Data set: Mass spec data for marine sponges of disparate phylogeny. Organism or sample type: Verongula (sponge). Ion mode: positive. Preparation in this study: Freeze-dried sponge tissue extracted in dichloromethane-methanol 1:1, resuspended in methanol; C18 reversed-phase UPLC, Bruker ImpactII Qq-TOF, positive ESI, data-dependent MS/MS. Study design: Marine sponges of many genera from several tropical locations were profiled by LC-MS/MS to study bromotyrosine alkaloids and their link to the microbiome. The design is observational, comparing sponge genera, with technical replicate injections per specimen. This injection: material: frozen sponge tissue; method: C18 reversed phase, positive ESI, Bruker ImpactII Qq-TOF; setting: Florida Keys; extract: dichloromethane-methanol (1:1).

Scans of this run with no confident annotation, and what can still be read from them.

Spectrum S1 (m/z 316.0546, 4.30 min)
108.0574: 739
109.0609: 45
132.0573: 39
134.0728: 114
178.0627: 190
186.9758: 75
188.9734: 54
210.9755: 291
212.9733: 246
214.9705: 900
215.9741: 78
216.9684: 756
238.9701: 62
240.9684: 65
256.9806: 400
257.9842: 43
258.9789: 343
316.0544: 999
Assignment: Likely inorganic or metal-containing ion.

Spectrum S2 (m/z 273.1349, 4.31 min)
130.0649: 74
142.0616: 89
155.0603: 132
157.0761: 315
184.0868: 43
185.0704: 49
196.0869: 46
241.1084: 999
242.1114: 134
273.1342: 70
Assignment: Ranked ion formulas (unconfirmed): C14H17N4O2+ (score 0.82, explains 90%). The first would be C14H16N4O2 as [M+H]+. Assuming C14H17N4O2+: fragment formulas: 241.1084 C13H13N4O+, 196.0869 C12H10N3+, 185.0704 C11H9N2O+, 184.0868 C11H10N3+, 157.0761 C10H9N2+, 155.0603 C10H7N2+, 142.0616 C5H8N3O2+, 130.0649 C9H8N+. Neutral losses: CH4O to 241.1084.

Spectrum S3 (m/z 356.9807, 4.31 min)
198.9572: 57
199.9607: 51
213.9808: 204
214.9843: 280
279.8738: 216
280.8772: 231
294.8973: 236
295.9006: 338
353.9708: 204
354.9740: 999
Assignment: Likely inorganic or metal-containing ion.

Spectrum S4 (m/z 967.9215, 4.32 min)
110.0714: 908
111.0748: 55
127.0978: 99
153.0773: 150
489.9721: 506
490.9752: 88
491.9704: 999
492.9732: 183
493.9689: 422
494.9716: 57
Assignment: By mass alone: 153.0773 C6H9N4O+, 127.0978 C5H11N4+, 110.0714 C5H8N3+. Possible markers: 110.0714 (histidine immonium).

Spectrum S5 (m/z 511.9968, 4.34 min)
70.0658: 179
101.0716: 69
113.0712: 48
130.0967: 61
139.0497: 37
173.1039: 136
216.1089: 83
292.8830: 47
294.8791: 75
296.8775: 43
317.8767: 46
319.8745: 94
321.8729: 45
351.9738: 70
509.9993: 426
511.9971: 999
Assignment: By mass alone: 139.0497 C6H7N2O2+, 113.0712 C5H9N2O+, 101.0716 C4H9N2O+, 70.0658 C4H8N+. Possible markers: 70.0658 (proline immonium).

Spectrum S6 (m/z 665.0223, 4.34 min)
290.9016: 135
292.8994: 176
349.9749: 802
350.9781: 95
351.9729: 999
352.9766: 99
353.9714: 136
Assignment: Likely inorganic or metal-containing ion.

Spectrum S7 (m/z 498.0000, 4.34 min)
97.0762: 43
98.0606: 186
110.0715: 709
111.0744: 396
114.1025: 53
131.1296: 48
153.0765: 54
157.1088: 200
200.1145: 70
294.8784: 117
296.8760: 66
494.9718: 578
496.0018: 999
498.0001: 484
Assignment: By mass alone: 114.1025 C5H12N3+, 98.0606 C5H8NO+.

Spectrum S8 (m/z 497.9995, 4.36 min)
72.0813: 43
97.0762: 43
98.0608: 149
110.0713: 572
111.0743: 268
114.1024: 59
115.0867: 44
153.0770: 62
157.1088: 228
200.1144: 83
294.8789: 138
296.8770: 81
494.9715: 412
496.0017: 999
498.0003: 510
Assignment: By mass alone: 114.1024 C5H12N3+, 110.0713 C5H8N3+, 98.0608 C5H8NO+. Possible markers: 110.0713 (histidine immonium).

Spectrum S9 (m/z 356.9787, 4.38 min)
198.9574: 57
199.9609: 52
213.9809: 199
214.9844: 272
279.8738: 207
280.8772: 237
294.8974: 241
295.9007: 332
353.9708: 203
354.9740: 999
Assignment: Likely inorganic or metal-containing ion.

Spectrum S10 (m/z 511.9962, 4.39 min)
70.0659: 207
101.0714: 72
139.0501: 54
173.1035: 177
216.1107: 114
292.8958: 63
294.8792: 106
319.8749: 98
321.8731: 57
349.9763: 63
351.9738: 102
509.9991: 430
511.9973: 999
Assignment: By mass alone: 139.0501 C6H7N2O2+, 101.0714 C4H9N2O+, 70.0659 C4H8N+. Possible markers: 70.0659 (proline immonium).

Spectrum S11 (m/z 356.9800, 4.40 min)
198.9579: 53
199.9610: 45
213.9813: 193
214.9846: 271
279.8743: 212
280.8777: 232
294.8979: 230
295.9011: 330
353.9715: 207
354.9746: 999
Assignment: Likely inorganic or metal-containing ion.

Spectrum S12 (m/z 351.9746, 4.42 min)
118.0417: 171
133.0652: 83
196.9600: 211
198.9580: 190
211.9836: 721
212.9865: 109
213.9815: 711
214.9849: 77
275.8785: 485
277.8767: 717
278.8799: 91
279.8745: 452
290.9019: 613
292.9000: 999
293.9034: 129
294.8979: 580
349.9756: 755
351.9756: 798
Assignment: Likely inorganic or metal-containing ion.

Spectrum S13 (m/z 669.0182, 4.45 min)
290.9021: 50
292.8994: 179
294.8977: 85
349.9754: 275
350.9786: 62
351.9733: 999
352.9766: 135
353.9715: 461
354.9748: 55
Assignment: Likely inorganic or metal-containing ion.

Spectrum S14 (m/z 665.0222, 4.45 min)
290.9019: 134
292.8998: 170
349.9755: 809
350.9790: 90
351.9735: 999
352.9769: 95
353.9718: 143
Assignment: Likely inorganic or metal-containing ion.

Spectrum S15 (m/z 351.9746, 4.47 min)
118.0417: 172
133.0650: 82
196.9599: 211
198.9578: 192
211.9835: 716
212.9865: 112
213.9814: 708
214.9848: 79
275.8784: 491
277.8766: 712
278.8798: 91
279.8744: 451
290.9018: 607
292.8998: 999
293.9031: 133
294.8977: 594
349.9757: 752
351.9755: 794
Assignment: Likely inorganic or metal-containing ion.

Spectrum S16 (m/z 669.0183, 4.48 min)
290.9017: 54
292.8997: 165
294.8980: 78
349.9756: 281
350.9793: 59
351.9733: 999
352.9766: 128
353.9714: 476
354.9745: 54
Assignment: Likely inorganic or metal-containing ion.

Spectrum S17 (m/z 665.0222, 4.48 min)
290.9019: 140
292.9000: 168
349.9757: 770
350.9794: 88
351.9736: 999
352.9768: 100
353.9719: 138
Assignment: Likely inorganic or metal-containing ion.

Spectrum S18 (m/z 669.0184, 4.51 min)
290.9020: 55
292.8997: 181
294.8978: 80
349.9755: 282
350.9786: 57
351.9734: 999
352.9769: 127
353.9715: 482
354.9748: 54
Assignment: Likely inorganic or metal-containing ion.

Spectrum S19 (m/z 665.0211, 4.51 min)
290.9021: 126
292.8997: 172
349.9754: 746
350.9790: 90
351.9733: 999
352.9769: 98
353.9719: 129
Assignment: Likely inorganic or metal-containing ion.

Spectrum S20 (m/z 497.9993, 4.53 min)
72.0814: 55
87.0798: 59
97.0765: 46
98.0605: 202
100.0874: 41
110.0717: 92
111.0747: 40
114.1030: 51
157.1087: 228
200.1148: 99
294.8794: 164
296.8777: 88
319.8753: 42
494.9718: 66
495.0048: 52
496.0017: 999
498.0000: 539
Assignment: By mass alone: 98.0605 C5H8NO+, 72.0814 C4H10N+.

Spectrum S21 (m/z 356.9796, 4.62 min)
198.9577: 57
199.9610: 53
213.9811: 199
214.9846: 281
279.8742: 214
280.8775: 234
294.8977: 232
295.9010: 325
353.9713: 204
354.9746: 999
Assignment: Likely inorganic or metal-containing ion.

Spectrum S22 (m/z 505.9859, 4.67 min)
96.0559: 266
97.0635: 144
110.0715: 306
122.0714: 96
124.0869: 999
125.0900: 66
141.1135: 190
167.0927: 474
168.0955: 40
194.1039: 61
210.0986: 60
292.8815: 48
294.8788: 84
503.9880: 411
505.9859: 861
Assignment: By mass alone: 141.1135 C6H13N4+, 124.0869 C6H10N3+, 122.0714 C6H8N3+.

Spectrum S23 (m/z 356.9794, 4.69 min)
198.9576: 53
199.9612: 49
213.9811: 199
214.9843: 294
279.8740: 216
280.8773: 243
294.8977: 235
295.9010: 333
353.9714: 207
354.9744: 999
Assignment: Likely inorganic or metal-containing ion.

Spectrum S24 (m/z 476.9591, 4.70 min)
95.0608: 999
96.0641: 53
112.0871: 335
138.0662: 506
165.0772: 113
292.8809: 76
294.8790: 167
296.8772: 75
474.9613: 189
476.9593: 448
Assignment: By mass alone: 138.0662 C6H8N3O+, 95.0608 C5H7N2+.

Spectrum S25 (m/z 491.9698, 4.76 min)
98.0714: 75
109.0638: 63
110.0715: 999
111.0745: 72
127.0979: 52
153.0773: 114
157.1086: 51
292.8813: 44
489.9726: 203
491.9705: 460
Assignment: By mass alone: 157.1086 C6H13N4O+, 127.0979 C5H11N4+.
